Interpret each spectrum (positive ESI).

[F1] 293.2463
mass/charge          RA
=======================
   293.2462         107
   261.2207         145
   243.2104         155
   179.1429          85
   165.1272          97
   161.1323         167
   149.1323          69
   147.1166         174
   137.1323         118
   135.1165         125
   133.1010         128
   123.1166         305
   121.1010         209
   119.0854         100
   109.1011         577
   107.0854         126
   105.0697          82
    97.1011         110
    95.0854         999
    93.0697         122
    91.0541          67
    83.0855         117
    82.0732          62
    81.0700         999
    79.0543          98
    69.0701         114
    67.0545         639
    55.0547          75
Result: A weak lead: FA 18:3 methyl ester, C19H32O2, [M+H]+. Confidence 0.58. RT 310 s.
Assigned peaks: 293.2462: C19H33O2+ (precursor); 261.2207: C18H29O+ (CH4O lost); 243.2104: C18H27+ (CH6O2 lost); 179.1429: C12H19O+ (C7H14O lost); 165.1272: C11H17O+ (C8H16O lost); 161.1323: C12H17+ (C7H16O2 lost); 149.1323: C11H17+ (C8H16O2 lost); 147.1166: C11H15+ (C8H18O2 lost); 137.1323: C10H17+ (C9H16O2 lost); 135.1165: C10H15+ (C9H18O2 lost); 133.1010: C10H13+ (C9H20O2 lost); 123.1166: C9H15+ (C10H18O2 lost); 121.1010: C9H13+ (C10H20O2 lost); 119.0854: C9H11+ (C10H22O2 lost); 109.1011: C8H13+ (C11H20O2 lost); 107.0854: C8H11+ (C11H22O2 lost); 105.0697: C8H9+ (C11H24O2 lost); 97.1011: C7H13+ (C12H20O2 lost); 95.0854: C7H11+ (C12H22O2 lost); 93.0697: C7H9+; 91.0541: C7H7+; 83.0855: C6H11+; 81.0700: C6H9+; 79.0543: C6H7+; 69.0701: C5H9+; 67.0545: C5H7+; 55.0547: C4H7+

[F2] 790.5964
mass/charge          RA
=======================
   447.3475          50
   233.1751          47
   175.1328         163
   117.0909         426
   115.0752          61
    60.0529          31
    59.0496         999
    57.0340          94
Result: Fragments with one fitting formula: 59.0496 C3H7O+, 57.0340 C3H5O+. RT 309 s.

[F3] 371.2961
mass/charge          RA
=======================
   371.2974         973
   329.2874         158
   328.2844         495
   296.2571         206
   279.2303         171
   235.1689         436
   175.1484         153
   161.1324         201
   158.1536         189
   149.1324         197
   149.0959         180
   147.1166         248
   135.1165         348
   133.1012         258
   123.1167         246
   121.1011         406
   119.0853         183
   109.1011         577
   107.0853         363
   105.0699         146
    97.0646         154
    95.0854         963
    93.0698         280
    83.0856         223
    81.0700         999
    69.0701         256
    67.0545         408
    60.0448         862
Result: Ion formula probably C25H39O2+. A better scan would help confirm this. Confidence 0.85. RT 308 s.
Possible structures for C25H42O4 [M+H-2H2O]+ (probability): Homochenodeoxycholic acid, CC(CCCC(=O)O)C1CCC2C3C(O)CC4CC(O)CCC4(C)C3CCC12C: 5%; CC(CC(C)C1CCC2C3C(O)CC4CC(O)CCC4(C)C3CCC12C)C(=O)O: 5%; CC(CCC(=O)O)C1CCCC2C3C(O)CC4CC(O)CCC4(C)C3CCC12C: 4%; something else: 86%
Assigned peaks: 371.2974: C25H39O2+ (precursor); 279.2303: C18H31O2+ (C7H8 lost); 235.1689: C15H23O2+ (C10H16 lost); 175.1484: C13H19+ (C12H20O2 lost); 161.1324: C12H17+; 149.1324: C11H17+; 149.0959: C10H13O+; 147.1166: C11H15+; 135.1165: C10H15+; 133.1012: C10H13+; 123.1167: C9H15+; 121.1011: C9H13+; 119.0853: C9H11+; 109.1011: C8H13+; 107.0853: C8H11+; 105.0699: C8H9+; 97.0646: C6H9O+; 95.0854: C7H11+; 93.0698: C7H9+; 83.0856: C6H11+; 81.0700: C6H9+; 69.0701: C5H9+; 67.0545: C5H7+

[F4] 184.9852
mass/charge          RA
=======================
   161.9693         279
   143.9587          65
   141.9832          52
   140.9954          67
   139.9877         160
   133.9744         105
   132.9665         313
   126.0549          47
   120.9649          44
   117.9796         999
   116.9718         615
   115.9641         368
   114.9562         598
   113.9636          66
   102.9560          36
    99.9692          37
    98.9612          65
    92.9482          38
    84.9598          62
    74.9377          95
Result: Likely inorganic or metal-containing ion. Confidence 0.80. RT 308 s.

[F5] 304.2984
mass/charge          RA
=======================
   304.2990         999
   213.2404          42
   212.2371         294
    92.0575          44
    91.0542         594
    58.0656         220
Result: Likely Benzododecinium, CCCCCCCCCCCC[N+](C)(C)Cc1ccccc1 or a close isomer (C21H38N, [M]+). Confidence 0.83. RT 309 s.
Possible structures for C21H38N [M]+ (probability): Benzododecinium, CCCCCCCCCCCC[N+](C)(C)Cc1ccccc1: 83%; something else: 17%
Assigned peaks: 304.2990: C21H38N+ (precursor); 212.2371: C14H30N+ (C7H8 lost); 91.0542: C7H7+; 58.0656: C3H8N+

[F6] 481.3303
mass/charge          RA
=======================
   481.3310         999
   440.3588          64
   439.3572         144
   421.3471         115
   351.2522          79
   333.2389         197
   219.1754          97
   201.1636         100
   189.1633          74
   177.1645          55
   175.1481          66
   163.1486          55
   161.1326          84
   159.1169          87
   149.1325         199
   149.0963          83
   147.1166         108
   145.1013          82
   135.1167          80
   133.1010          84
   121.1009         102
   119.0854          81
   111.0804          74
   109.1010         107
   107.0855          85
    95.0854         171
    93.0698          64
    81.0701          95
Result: Fragments with one fitting formula: 163.1486 C12H19+, 161.1326 C12H17+, 159.1169 C12H15+, 149.1325 C11H17+, 149.0963 C10H13O+, 147.1166 C11H15+, 145.1013 C11H13+, 135.1167 C10H15+, 133.1010 C10H13+, 121.1009 C9H13+, 119.0854 C9H11+, 109.1010 C8H13+, 107.0855 C8H11+, 95.0854 C7H11+, 93.0698 C7H9+, 81.0701 C6H9+. RT 309 s.

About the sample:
Sample origin: Mus musculus
Instrument: Q Exactive
Material: feces
Method: C18 UHPLC, Q Exactive, positive mode
Strain: C57BL/6N
Data set: Mouse Sleep Disruption Study and Intervation
